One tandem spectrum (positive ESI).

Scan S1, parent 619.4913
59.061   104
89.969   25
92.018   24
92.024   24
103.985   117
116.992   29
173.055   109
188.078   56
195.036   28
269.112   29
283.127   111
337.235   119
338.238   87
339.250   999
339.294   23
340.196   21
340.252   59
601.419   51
Ion formula probably C36H68NaO6+. A better scan would help confirm this. Elutes at 8.8 min.

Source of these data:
Species: Homo sapiens
Instrument: Q-Exactive MS
Study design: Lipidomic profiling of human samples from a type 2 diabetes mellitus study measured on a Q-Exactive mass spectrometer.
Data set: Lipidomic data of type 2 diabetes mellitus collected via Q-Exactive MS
